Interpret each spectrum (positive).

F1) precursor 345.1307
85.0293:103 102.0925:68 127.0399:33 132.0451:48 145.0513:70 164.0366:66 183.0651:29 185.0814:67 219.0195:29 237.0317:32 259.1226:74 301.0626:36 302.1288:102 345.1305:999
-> Low-mass fragments fit 127.0399 C6H7O3+, 85.0293 C4H5O2+. tR 67 s.

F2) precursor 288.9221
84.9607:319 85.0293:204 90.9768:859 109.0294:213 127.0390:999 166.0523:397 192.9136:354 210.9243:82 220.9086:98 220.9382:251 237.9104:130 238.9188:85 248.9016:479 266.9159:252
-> Likely inorganic or metal-containing ion. Confidence 0.80. tR 70 s.

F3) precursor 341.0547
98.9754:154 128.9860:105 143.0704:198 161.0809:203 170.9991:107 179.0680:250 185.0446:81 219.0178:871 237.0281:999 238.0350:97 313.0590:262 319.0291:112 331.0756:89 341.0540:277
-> Candidate ion formulas, none certain: C12H13N4O6S+, score 0.35. Precursor loses CO to 313.0590. tR 70 s.

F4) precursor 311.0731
84.9608:58 115.0767:134 132.0460:142 133.0872:51 149.0211:801[C6H6NaO3+] 150.0264:70 150.9846:79[CH4NaO7+] 185.0421:999[C6H10NaO5+] 186.0478:56 220.9078:31 248.9043:98 266.9151:75 288.9332:100 311.0735:303[C12H16NaO8+ (precursor)]
-> C12H16NaO8+; most likely C12H16O8 as [M+Na]+. No structure assigned. Confidence 0.83. tR 71 s.

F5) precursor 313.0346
84.9605:62 85.0292:146[C4H5O2+] 115.0766:151 149.0230:40[C8H5O3+] 150.9843:160 153.0561:55 185.0420:999[C6H10NaO5+] 186.0486:121 192.9130:34 226.0213:114 232.9301:38 248.9041:117 266.9159:129 313.0340:819[C11H14NaO7S+ (precursor)]
-> C11H14NaO7S+; most likely C11H14O7S as [M+Na]+. No structure assigned. Confidence 0.88. tR 73 s.
Structure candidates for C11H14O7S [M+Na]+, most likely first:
  O=C(OC1OC(CO)C(O)C(O)C1O)c1cccs1 (in silico), p=19%
  not listed, p=81%

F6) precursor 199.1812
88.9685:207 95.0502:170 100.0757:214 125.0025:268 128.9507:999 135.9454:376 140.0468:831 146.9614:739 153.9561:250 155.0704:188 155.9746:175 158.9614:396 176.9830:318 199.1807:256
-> Tentative composition C11H23N2O+. The call may need more than this one scan. Much of the strong signal is not assigned to this ion. tR 73 s.

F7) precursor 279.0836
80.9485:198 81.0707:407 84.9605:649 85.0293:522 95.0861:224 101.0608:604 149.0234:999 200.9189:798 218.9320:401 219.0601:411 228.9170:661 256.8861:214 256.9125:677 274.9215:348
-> Low-mass fragments fit 95.0861 C7H11+, 85.0293 C4H5O2+, 81.0707 C6H9+. tR 74 s.

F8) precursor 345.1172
85.0285:514[C4H5O2+] 91.0397:61[C3H7O3+] 97.0295:190 102.0920:67 127.0402:169 145.0515:217 164.0341:475 165.0411:57 167.0356:64 183.0630:999[C7H12NaO4+] 185.0444:79[C8H9O5+] 232.9314:84 279.0875:53 345.1160:441[C13H22NaO9+ (precursor)]
-> Tentative composition C13H22NaO9+. Confidence 0.51. tR 74 s.

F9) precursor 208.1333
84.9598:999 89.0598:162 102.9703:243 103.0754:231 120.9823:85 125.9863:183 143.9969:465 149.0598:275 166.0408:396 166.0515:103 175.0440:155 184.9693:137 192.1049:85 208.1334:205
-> Tentative composition C12H18NO2+. Much of the strong signal is not assigned to this ion. tR 75 s.

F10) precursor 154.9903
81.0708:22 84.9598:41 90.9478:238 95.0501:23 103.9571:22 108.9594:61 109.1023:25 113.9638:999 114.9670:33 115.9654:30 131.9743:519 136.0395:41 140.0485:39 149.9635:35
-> Likely inorganic or metal-containing ion. Confidence 0.80. tR 75 s.

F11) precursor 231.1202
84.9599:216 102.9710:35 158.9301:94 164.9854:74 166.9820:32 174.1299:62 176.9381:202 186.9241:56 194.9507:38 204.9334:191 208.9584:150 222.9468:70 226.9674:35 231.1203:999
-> Ion formula C9H20NaO5+; adduct and structure open. This ion alone may not settle the call. tR 77 s.

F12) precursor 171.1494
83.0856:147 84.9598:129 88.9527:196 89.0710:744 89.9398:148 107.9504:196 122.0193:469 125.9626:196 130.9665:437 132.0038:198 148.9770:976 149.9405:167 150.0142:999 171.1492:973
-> Tentative composition C9H19N2O+. A better scan would help confirm this. Much of the strong signal is not assigned to this ion. tR 77 s.

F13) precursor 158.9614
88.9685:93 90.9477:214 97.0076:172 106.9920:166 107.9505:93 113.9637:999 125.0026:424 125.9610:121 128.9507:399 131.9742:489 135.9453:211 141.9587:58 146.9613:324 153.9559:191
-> Likely inorganic or metal-containing ion. Confidence 0.80. tR 78 s.

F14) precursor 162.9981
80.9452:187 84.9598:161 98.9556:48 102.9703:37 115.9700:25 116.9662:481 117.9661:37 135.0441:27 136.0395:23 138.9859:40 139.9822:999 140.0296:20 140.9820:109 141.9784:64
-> Likely inorganic or metal-containing ion. Confidence 0.80. tR 78 s.

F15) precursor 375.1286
121.0297:154 127.0399:156[C6H7O3+] 135.0188:34 140.0693:51 150.1519:29 210.9532:29 213.0736:999[C8H14NaO5+] 214.0790:133 351.2863:31 375.1253:431[C14H24NaO10+ (precursor)]
-> Tentative composition C14H24NaO10+. A better scan would help confirm this. Confidence 0.51. tR 80 s.

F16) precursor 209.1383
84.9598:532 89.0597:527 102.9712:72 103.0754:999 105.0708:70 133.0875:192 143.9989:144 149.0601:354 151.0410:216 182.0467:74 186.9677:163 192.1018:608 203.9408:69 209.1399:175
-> [M+H]+ of C9H20O5; best candidate, uncertain: COCCOCCOCCOCCO. Much of the strong signal is not assigned to this ion. tR 80 s.

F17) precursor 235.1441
84.9607:56 89.1082:72[C4H13N2+ (piece *NCCCCN)] 119.0501:43[C8H7O+ (piece *C=Cc1ccc(O)cc1)] 147.0441:999[C9H7O2+ coumaroyl acylium] 148.0473:120 172.9546:26 177.0550:147 179.1090:57 196.0641:75 213.9225:148 218.1211:195 219.1235:28 230.9592:28 235.1475:142
-> [M+H]+ of C13H18N2O2, probably Coumaroyl putrescin, NCCCCNC(=O)C=Cc1ccc(O)cc1. A better scan would help confirm this. Confidence 0.81. tR 80 s.
Structure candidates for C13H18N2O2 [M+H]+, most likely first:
  Coumaroyl putrescin, NCCCCNC(=O)C=Cc1ccc(O)cc1, p=81%
  not listed, p=19%

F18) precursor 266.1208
147.0441:438[C9H7O2+] 148.0474:47 204.1020:999[C12H14NO2+ (loss of C2H6S)] 205.1053:167
-> C14H20NO2S+; most likely C14H20NO2S as [M]+. No structure assigned. Confidence 0.87. tR 81 s.
Structure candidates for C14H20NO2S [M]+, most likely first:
  C[S+](C)CCCNC(=O)C=Cc1ccc(O)cc1 (in silico), p=24%
  not listed, p=76%

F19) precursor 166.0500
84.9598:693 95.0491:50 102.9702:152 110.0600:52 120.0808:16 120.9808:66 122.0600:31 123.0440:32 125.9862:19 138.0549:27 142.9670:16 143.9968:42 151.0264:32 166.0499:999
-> Probably not a sample metabolite as such: calcium adduct ion, CaC2H12N3O3+. Confidence 0.59. tR 81 s.

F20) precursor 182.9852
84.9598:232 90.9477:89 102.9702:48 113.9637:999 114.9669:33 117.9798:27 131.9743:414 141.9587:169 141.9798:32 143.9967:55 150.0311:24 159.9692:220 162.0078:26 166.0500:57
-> Likely inorganic or metal-containing ion. Confidence 0.80. tR 81 s.

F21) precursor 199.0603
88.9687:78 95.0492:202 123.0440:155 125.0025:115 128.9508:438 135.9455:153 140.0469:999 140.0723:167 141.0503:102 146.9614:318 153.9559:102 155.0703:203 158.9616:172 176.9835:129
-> [M+H]+ of C9H10O5; a weak lead is Syringic acid, COc1cc(C(=O)O)cc(OC)c1O or something close to it. tR 81 s.

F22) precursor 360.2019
85.0286:339[C4H5O2+] 95.0501:122[C6H7O+] 102.0914:792[C5H12NO+] 123.0444:168[C7H7O2+] 123.1169:197[C9H15+] 127.0404:108 140.0468:771[C7H8O3+•] 145.0494:148[C6H9O4+] 155.0704:709[C8H11O3+] 165.0212:103 181.0496:178[C9H9O4+] 183.0289:999[C8H7O5+] 199.0601:791[C9H11O5+] 360.2030:369[C17H30NO7+ (precursor)]
-> Tentative composition C17H30NO7+. A better scan would help confirm this. Confidence 0.78. tR 82 s.

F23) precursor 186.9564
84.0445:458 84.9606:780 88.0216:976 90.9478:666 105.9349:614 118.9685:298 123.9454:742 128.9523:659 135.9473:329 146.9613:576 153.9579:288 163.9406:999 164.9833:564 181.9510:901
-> Likely inorganic or metal-containing ion. Confidence 0.80. tR 83 s.

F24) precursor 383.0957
138.0566:51 185.0421:999[C6H10NaO5+] 186.0484:88 219.0212:80 221.0422:421[C9H10NaO5+] 222.0489:55 237.0304:22 323.0870:374 324.0957:65 338.0926:86 339.0387:109 357.0563:21 383.0948:919[C15H20NaO10+ (precursor)]
-> C15H20NaO10+; most likely C15H20O10 as [M+Na]+. No structure assigned. Confidence 0.83. tR 83 s.
Structure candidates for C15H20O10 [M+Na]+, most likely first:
  Benzoic acid + 1O, 2MeO, O-Hex, COc1cc(C(=O)OC2OC(CO)C(O)C(O)C2O)cc(OC)c1O, p=7%
  Glucosyringic acid, COc1cc(C(=O)O)cc(OC)c1OC1OC(CO)C(O)C(O)C1O, p=5%
  not listed, p=88%

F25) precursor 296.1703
84.9606:99 85.0285:253[C4H5O2+] 86.0973:85 97.0295:73 99.0805:674[C6H11O+] 117.0910:999[C6H13O2+] 136.0392:498 145.0513:77 178.0524:99 204.9340:129 214.9206:77 232.9280:497 250.9384:330 256.9119:72
-> Tentative composition C12H26NO7+. Confidence 0.88. tR 83 s.

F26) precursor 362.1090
85.0286:293[C4H5O2+] 97.0296:65 127.0404:88 140.0466:124[C7H8O3+•] 145.0496:127[C6H9O4+] 149.0252:104 155.0723:84 165.0180:114[C8H5O4+] 183.0288:999[C8H7O5+] 184.0344:89 199.0631:104[C12H9NO2+•] 232.9318:67 317.0940:66 335.1070:81
-> C14H20NO10+; most likely C14H16O10 as [M+NH4]+. No structure assigned. Confidence 0.74. tR 84 s.
Structure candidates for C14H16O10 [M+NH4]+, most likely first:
  O=C(O)c1cc(OC2OC(CO)C(O)C(O)C2O)cc(C(=O)O)c1, p=30%
  not listed, p=70%

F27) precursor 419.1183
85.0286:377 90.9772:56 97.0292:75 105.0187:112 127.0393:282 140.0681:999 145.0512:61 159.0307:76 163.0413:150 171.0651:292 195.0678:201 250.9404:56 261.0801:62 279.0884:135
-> Tentative composition C17H23O12+. This ion alone may not settle the call. Much of the strong signal is not assigned to this ion. tR 85 s.

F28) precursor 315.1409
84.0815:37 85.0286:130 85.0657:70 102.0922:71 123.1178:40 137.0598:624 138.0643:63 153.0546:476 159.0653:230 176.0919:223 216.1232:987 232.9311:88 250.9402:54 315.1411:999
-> Low-mass fragments fit 102.0922 C5H12NO+, 85.0657 C5H9O+, 85.0286 C4H5O2+. tR 85 s.

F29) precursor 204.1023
84.9605:19 119.0503:21 139.9821:95 141.9798:28 146.9630:18 147.0441:732[C9H7O2+ (loss of C3H7N)] 148.0475:83 150.0311:33 163.9405:50 181.9507:32 188.0729:22 204.1020:999[C12H14NO2+ (precursor)]
-> Tentative composition C12H14NO2+. Confidence 0.82. tR 86 s.

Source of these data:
Source: Zea mays
Mass spectrometer: Q-Exactive
Preparation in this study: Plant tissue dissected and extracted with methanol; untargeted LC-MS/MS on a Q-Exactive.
Treatment: untreated control
Extract: methanol
Material: corn plant tissue
Study: Corn-Bacillus Interaction V
